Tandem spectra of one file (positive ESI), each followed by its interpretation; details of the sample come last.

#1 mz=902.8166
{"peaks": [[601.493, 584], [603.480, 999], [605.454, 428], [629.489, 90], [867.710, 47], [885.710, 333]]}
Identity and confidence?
Best ion formula, uncertain: C57H108NO6+. Some main peaks are unassigned, so the spectrum may be mixed. tR 28.1 min.

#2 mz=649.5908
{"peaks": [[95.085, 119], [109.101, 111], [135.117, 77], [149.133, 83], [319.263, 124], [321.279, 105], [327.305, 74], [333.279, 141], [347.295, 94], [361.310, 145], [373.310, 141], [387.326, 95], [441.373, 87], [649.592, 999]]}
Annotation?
A weak lead: CE 18:2, C45H76O2, [M+H]+. Confidence 0.51. tR 28.3 min.
Fragment ions: 649.592 = precursor; 441.373 = C30H49O2+; 387.326 = C26H43O2+; 373.310 = C25H41O2+; 361.310 = C24H41O2+; 347.295 = C23H39O2+; 333.279 = C22H37O2+; 327.305 = C24H39+; 321.279 = C21H37O2+; 319.263 = C21H35O2+; 149.133 = C11H17+; 135.117 = C10H15+; 109.101 = C8H13+; 95.085 = C7H11+

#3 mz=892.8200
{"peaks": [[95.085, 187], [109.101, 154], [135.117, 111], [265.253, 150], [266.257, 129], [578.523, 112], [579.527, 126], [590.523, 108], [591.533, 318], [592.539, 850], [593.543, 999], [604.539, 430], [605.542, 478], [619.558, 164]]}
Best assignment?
Best ion formula, uncertain: C56H108NO6+. The selected precursor is its M+2 isotope peak. tR 28.2 min.

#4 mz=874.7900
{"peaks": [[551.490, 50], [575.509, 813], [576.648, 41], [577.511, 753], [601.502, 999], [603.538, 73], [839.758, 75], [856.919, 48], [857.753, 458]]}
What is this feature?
Ion formula C55H104NO6+; adduct and structure open. tR 27.9 min.

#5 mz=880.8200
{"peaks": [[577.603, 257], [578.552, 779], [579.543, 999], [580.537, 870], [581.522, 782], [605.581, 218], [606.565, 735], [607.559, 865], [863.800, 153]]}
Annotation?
Best ion formula, uncertain: C55H108NO6+. The selected precursor is its M+2 isotope peak. tR 28.4 min.

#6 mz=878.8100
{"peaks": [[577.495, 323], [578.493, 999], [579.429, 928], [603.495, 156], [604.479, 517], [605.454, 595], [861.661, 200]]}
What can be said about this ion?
Best ion formula, uncertain: C55H106NO6+. The selected precursor is its M+2 isotope peak. tR 27.9 min.

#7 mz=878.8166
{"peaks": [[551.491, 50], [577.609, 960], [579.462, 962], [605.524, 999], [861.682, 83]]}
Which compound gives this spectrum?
Best ion formula, uncertain: C55H108NO6+. A better scan would help confirm this. Some main peaks are unassigned, so the spectrum may be mixed. tR 28.4 min.

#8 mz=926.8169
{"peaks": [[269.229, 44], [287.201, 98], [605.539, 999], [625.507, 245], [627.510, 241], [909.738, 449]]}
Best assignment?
Best ion formula, uncertain: C59H108NO6+. Confidence 0.85. tR 27.9 min.
Fragment ions: 625.507 = C40H67NO4+•; 605.539 = C38H71NO4+•; 287.201 = C19H27O2+

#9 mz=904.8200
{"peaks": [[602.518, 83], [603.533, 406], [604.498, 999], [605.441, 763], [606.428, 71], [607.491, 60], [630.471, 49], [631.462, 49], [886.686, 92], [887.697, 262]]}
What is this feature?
Best ion formula, uncertain: C57H108NO6+. The selected precursor is its M+2 isotope peak. tR 27.9 min.

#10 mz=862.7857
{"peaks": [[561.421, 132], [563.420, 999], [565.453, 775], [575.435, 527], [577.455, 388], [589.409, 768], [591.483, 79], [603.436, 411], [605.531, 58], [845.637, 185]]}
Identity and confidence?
Best ion formula, uncertain: C54H104NO6+. Some main peaks are unassigned, so the spectrum may be mixed. tR 27.9 min.

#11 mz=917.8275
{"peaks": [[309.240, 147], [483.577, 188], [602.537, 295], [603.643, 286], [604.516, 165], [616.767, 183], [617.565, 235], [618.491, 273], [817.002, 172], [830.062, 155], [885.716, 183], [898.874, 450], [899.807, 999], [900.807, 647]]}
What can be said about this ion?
Best ion formula, uncertain: C57H109N2O6+. A better scan would help confirm this. tR 27.9 min.

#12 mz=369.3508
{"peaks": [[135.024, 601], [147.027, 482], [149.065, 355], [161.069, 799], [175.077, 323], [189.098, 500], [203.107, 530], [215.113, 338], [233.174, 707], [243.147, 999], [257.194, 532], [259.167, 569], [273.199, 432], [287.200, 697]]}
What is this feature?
Ion formula C27H45+; adduct and structure open. A better scan would help confirm this. Some main peaks are unassigned, so the spectrum may be mixed. tR 28.2 min.

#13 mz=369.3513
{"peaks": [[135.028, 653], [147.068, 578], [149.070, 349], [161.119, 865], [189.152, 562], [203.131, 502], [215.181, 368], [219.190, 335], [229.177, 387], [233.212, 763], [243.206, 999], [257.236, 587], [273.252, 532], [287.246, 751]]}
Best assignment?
Ion formula C27H45+; adduct and structure open. A better scan would help confirm this. Some main peaks are unassigned, so the spectrum may be mixed. tR 27.9 min.

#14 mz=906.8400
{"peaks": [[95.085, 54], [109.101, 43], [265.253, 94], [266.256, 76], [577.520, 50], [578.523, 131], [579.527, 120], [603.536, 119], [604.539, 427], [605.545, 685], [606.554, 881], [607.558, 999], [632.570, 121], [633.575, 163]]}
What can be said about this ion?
Best ion formula, uncertain: C57H110NO6+. The selected precursor is its M+2 isotope peak. tR 28.4 min.

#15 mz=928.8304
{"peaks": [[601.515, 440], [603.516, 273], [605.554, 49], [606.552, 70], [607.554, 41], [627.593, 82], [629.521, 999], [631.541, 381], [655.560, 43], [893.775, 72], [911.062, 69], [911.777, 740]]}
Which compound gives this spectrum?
Best ion formula, uncertain: C59H110NO6+. A better scan would help confirm this. Some main peaks are unassigned, so the spectrum may be mixed. tR 28.0 min.

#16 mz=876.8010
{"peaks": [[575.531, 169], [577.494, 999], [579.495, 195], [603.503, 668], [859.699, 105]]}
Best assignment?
Best ion formula, uncertain: C55H106NO6+. Some main peaks are unassigned, so the spectrum may be mixed. tR 28.1 min.

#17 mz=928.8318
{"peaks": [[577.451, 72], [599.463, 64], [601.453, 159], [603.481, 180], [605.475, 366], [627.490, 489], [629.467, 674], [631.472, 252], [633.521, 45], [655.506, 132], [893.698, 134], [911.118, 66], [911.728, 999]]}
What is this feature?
Ion formula C59H110NO6+; adduct and structure open. A better scan would help confirm this. Some main peaks are unassigned, so the spectrum may be mixed. tR 28.1 min.

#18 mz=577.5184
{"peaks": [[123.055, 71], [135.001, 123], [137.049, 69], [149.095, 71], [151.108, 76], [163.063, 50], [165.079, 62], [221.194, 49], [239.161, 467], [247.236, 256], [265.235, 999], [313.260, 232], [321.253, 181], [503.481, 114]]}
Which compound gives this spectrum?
Best ion formula, uncertain: C37H69O4+. A better scan would help confirm this. Some main peaks are unassigned, so the spectrum may be mixed. tR 28.0 min.

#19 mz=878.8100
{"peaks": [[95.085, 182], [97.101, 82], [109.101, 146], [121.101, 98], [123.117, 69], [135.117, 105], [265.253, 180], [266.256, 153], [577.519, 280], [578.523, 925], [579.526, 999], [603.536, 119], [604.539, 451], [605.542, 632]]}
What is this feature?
Best ion formula, uncertain: C55H106NO6+. The selected precursor is its M+2 isotope peak. tR 27.9 min.

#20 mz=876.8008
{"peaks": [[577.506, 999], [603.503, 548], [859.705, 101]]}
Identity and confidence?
Ion formula C55H106NO6+; adduct and structure open. Class: Glycerolipids. A better scan would help confirm this. Confidence 0.98. tR 27.9 min.
Fragment ions: 577.506 = C36H67NO4+•

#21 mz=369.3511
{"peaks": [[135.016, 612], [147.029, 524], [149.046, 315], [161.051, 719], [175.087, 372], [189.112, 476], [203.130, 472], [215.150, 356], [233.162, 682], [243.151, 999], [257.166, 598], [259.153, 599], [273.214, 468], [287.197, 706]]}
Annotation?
Ion formula C27H45+; adduct and structure open. A better scan would help confirm this. Some main peaks are unassigned, so the spectrum may be mixed. tR 28.3 min.

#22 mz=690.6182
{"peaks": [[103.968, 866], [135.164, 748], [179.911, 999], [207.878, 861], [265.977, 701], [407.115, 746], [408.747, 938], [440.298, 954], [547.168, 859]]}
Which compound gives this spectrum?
Best ion formula, uncertain: C47H80NO2+. A better scan would help confirm this. tR 28.0 min.

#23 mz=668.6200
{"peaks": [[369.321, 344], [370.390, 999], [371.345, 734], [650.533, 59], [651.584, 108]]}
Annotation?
Best ion formula, uncertain: C41H82NO5+. A better scan would help confirm this. tR 28.3 min.

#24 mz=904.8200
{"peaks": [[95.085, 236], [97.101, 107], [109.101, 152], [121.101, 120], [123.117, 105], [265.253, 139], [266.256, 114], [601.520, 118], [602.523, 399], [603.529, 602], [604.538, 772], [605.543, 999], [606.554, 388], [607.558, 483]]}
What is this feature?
Best ion formula, uncertain: C57H108NO6+. The selected precursor is its M+2 isotope peak. tR 28.1 min.

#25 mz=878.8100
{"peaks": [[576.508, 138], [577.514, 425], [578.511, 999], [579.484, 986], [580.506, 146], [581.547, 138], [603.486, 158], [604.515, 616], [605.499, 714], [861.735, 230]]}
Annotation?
Best ion formula, uncertain: C55H106NO6+. The selected precursor is its M+2 isotope peak. tR 28.0 min.

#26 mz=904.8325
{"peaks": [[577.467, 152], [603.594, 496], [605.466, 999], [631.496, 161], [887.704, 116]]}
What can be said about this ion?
Best ion formula, uncertain: C57H110NO6+. Some main peaks are unassigned, so the spectrum may be mixed. tR 28.3 min.

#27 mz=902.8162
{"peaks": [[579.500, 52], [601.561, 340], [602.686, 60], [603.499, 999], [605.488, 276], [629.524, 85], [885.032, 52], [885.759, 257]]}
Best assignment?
Ion C57H108NO6+, likely [M+NH4]+ of C57H104O6; structure open. A better scan would help confirm this. Confidence 0.93. tR 28.3 min.
Fragment ions: 603.499 = C38H67O5+; 579.500 = C36H67O5+

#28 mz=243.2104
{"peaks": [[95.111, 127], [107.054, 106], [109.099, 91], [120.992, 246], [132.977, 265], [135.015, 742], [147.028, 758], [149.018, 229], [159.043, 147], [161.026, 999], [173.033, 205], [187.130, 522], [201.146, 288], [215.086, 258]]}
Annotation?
Ion formula C18H27+; adduct and structure open. A better scan would help confirm this. Some main peaks are unassigned, so the spectrum may be mixed. tR 28.3 min.

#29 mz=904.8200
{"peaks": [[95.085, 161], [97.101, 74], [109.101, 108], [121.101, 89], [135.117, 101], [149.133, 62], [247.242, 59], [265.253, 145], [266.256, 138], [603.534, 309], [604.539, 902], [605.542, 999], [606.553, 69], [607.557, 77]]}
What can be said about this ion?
Best ion formula, uncertain: C57H108NO6+. The selected precursor is its M+2 isotope peak. tR 27.9 min.

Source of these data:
Organism: Homo sapiens
MS platform: LTQ Velos ETD
Method: LC-MS/MS lipidomics, positive mode
Clinical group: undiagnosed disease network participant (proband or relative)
Material: blood plasma
Data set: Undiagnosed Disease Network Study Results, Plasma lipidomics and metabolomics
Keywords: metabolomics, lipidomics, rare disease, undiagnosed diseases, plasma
